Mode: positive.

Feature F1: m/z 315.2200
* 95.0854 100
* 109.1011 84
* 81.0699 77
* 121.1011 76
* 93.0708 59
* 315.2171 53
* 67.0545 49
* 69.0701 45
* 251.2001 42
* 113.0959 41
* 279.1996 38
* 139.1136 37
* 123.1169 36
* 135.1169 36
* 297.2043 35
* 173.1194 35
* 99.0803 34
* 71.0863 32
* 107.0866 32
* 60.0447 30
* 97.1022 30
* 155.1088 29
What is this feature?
Losses from the precursor: 2 H2O to 279.1996. Fragments with one fitting formula: 135.1169 C10H15+, 123.1169 C9H15+, 121.1011 C9H13+, 109.1011 C8H13+, 107.0866 C8H11+, 97.1022 C7H13+, 95.0854 C7H11+, 93.0708 C7H9+, 81.0699 C6H9+, 71.0863 C5H11+, 69.0701 C5H9+, 67.0545 C5H7+, 60.0447 C2H6NO+. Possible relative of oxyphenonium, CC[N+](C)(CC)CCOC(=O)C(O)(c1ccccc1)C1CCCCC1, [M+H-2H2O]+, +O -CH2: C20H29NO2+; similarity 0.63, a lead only. tR 4.5 min.

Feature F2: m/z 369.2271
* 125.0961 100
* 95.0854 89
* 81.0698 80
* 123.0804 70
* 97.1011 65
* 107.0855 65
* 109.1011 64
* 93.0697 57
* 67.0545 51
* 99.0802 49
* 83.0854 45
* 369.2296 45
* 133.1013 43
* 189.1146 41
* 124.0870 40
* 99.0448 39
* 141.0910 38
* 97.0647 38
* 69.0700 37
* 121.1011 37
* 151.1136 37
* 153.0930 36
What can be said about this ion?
Candidate ion formulas, none certain: C20H33O6+ (91% of fragment height); C21H29N4O2+ (96% of fragment height). If C20H33O6+: assigned ions: 141.0910 C8H13O2+, 133.1013 C10H13+, 121.1011 C9H13+, 109.1011 C8H13+, 107.0855 C8H11+, 99.0802 C6H11O+, 99.0448 C5H7O2+, 97.1011 C7H13+, 97.0647 C6H9O+, 95.0854 C7H11+, 93.0697 C7H9+, 83.0854 C6H11+, 81.0698 C6H9+, 69.0700 C5H9+, 67.0545 C5H7+. tR 4.9 min.

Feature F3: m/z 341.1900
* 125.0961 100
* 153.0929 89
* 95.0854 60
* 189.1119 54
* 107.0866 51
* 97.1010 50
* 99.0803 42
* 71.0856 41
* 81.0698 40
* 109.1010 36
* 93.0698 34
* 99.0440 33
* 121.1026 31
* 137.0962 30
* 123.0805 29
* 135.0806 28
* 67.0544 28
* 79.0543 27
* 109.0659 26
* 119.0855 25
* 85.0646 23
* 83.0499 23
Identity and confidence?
Fragments with one fitting formula: 119.0855 C9H11+, 109.1010 C8H13+, 109.0659 C7H9O+, 107.0866 C8H11+, 97.1010 C7H13+, 95.0854 C7H11+, 93.0698 C7H9+, 83.0499 C5H7O+, 81.0698 C6H9+, 79.0543 C6H7+, 71.0856 C5H11+, 67.0544 C5H7+. tR 4.4 min.

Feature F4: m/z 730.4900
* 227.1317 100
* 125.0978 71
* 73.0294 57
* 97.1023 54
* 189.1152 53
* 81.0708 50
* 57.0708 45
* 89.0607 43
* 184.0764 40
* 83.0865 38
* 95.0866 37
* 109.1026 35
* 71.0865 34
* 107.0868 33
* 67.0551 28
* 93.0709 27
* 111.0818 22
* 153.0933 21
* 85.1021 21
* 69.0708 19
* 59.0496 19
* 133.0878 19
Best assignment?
Fragments with one fitting formula: 97.1023 C7H13+, 95.0866 C7H11+, 93.0709 C7H9+, 89.0607 C4H9O2+, 85.1021 C6H13+, 83.0865 C6H11+, 81.0708 C6H9+, 73.0294 C3H5O2+, 71.0865 C5H11+, 69.0708 C5H9+, 67.0551 C5H7+, 59.0496 C3H7O+, 57.0708 C4H9+. Often a marker: 89.0607 (polyethylene glycol unit); isomers are possible. tR 5.6 min.

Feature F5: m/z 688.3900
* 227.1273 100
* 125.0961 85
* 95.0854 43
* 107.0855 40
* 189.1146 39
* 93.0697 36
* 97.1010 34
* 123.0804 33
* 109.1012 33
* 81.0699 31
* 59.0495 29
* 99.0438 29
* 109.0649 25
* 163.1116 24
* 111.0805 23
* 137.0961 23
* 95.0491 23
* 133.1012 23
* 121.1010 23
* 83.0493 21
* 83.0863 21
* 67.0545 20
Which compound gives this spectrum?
Fragments with one fitting formula: 133.1012 C10H13+, 121.1010 C9H13+, 109.1012 C8H13+, 107.0855 C8H11+, 97.1010 C7H13+, 95.0854 C7H11+, 93.0697 C7H9+, 83.0863 C6H11+, 81.0699 C6H9+, 67.0545 C5H7+, 59.0495 C3H7O+. Candidate ion formulas, none certain: C34H58NO13+ (100% of fragment height). tR 4.9 min.

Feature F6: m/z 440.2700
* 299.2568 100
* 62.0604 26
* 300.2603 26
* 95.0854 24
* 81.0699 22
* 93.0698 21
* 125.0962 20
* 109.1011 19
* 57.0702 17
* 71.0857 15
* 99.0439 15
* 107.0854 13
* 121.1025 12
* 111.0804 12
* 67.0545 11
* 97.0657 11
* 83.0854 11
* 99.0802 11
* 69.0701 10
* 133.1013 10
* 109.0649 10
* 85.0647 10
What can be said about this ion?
Fragments with one fitting formula: 133.1013 C10H13+, 109.1011 C8H13+, 107.0854 C8H11+, 97.0657 C6H9O+, 95.0854 C7H11+, 93.0698 C7H9+, 83.0854 C6H11+, 81.0699 C6H9+, 71.0857 C5H11+, 69.0701 C5H9+, 67.0545 C5H7+, 62.0604 C2H8NO+, 57.0702 C4H9+. tR 5.0 min.

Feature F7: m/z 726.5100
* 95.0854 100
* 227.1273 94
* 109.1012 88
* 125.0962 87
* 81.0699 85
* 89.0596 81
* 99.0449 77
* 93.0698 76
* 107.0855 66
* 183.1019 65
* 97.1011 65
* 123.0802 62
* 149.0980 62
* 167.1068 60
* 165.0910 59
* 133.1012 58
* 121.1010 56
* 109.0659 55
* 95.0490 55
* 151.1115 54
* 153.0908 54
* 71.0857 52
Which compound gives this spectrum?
Tentatively the lipid PC 30:1 (C38H74NO8P, [M+Na]+). Another ion of the same compound would help confirm this. tR 5.6 min.
Assigned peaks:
  71.0857 = C5H11+
  81.0699 = C6H9+
  93.0698 = C7H9+
  95.0490 = C6H7O+
  95.0854 = C7H11+
  97.1011 = C7H13+
  99.0449 = C5H7O2+
  107.0855 = C8H11+
  109.0659 = C7H9O+
  109.1012 = C8H13+
  121.1010 = C9H13+
  133.1012 = C10H13+
  151.1115 = C10H15O+
  153.0908 = C9H13O2+
  165.0910 = C10H13O2+
  167.1068 = C10H15O2+
  183.1019 = C10H15O3+
  227.1273 = C12H19O4+

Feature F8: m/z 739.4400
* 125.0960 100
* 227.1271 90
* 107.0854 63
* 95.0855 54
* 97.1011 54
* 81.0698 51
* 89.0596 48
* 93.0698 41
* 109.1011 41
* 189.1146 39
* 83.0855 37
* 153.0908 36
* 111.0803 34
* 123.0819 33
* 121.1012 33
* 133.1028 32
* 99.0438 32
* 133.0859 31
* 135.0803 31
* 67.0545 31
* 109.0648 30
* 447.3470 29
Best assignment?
Fragments with one fitting formula: 121.1012 C9H13+, 109.1011 C8H13+, 107.0854 C8H11+, 97.1011 C7H13+, 95.0855 C7H11+, 93.0698 C7H9+, 89.0596 C4H9O2+, 83.0855 C6H11+, 81.0698 C6H9+, 67.0545 C5H7+. Often a marker: 89.0596 (polyethylene glycol unit); isomers are possible. tR 5.3 min.

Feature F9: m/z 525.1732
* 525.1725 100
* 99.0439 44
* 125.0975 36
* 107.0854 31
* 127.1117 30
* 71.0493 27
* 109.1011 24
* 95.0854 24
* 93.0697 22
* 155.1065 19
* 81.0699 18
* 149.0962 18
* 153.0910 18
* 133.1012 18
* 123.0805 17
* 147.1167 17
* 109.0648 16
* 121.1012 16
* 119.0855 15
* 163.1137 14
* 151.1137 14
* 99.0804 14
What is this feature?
Fragments with one fitting formula: 147.1167 C11H15+, 133.1012 C10H13+, 121.1012 C9H13+, 119.0855 C9H11+, 109.1011 C8H13+, 107.0854 C8H11+, 95.0854 C7H11+, 93.0697 C7H9+, 81.0699 C6H9+. tR 5.0 min.

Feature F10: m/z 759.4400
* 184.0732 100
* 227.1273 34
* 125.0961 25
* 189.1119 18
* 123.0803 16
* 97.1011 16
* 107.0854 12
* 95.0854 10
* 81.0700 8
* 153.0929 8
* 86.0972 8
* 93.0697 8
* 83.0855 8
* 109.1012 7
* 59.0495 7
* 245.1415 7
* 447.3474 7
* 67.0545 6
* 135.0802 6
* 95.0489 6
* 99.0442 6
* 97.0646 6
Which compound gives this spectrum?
Fragments with one fitting formula: 109.1012 C8H13+, 107.0854 C8H11+, 97.1011 C7H13+, 95.0854 C7H11+, 93.0697 C7H9+, 86.0972 C5H12N+, 83.0855 C6H11+, 81.0700 C6H9+, 67.0545 C5H7+, 59.0495 C3H7O+. tR 5.0 min.

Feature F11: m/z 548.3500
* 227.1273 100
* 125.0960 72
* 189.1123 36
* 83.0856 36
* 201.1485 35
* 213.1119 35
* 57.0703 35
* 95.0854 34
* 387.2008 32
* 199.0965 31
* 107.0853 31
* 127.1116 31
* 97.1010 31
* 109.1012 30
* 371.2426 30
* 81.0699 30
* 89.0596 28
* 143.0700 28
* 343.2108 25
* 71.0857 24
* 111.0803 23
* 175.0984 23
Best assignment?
Fragments with one fitting formula: 109.1012 C8H13+, 107.0853 C8H11+, 97.1010 C7H13+, 95.0854 C7H11+, 89.0596 C4H9O2+, 83.0856 C6H11+, 81.0699 C6H9+, 71.0857 C5H11+, 57.0703 C4H9+. Often a marker: 89.0596 (polyethylene glycol unit); isomers are possible. tR 5.2 min.

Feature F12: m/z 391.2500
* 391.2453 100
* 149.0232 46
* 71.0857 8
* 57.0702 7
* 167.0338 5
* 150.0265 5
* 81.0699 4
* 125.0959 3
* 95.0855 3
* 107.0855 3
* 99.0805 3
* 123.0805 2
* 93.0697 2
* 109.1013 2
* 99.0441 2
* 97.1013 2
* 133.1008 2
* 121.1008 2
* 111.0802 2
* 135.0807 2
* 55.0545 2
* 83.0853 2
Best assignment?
Fragments with one fitting formula: 107.0855 C8H11+, 95.0855 C7H11+, 81.0699 C6H9+, 71.0857 C5H11+, 57.0702 C4H9+. Candidate ion formulas, none certain: C20H39O5S+ (94% of fragment height); C23H35O5+ (94% of fragment height). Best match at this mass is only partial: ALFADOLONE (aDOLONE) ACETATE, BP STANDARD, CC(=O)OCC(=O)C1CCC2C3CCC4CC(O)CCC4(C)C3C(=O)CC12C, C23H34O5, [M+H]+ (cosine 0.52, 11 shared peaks). tR 5.0 min.

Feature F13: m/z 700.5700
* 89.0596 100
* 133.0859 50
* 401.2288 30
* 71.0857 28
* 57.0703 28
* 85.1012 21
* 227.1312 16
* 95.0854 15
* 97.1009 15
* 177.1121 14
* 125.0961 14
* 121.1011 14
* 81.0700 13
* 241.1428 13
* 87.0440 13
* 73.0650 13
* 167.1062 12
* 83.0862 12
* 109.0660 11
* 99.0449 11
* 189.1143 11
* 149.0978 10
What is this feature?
Fragments with one fitting formula: 121.1011 C9H13+, 109.0660 C7H9O+, 99.0449 C5H7O2+, 97.1009 C7H13+, 95.0854 C7H11+, 89.0596 C4H9O2+, 87.0440 C4H7O2+, 85.1012 C6H13+, 83.0862 C6H11+, 81.0700 C6H9+, 71.0857 C5H11+, 57.0703 C4H9+. Often a marker: 89.0596 (polyethylene glycol unit); isomers are possible. tR 5.8 min.

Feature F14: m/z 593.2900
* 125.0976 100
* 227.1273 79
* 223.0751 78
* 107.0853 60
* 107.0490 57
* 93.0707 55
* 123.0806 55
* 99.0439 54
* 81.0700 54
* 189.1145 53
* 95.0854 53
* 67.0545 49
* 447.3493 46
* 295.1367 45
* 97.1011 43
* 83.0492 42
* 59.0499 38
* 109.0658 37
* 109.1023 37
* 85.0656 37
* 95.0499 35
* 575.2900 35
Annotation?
Fragments with one fitting formula: 109.1023 C8H13+, 109.0658 C7H9O+, 107.0853 C8H11+, 97.1011 C7H13+, 95.0854 C7H11+, 95.0499 C6H7O+, 93.0707 C7H9+, 85.0656 C5H9O+, 81.0700 C6H9+, 67.0545 C5H7+, 59.0499 C3H7O+. tR 4.9 min.

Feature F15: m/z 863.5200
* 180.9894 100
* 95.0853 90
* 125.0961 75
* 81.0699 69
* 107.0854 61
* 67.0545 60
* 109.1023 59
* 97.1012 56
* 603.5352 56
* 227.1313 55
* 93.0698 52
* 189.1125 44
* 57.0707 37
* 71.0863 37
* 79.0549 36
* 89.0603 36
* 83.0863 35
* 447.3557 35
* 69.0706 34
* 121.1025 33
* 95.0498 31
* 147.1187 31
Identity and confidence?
Fragments with one fitting formula: 109.1023 C8H13+, 107.0854 C8H11+, 97.1012 C7H13+, 95.0853 C7H11+, 95.0498 C6H7O+, 93.0698 C7H9+, 89.0603 C4H9O2+, 83.0863 C6H11+, 81.0699 C6H9+, 79.0549 C6H7+, 71.0863 C5H11+, 69.0706 C5H9+, 67.0545 C5H7+, 57.0707 C4H9+. Often a marker: 89.0603 (polyethylene glycol unit); isomers are possible. tR 5.4 min.

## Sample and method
Organism or sample type: Homo sapiens
Instrument: Q Exactive
Study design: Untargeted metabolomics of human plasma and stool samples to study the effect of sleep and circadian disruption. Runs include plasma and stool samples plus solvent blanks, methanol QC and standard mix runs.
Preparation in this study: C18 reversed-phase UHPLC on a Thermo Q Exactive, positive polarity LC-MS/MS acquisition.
Sample: method: C18 RP-UHPLC, positive mode, Q Exactive; material: feces
Project: ONR HumanStudy
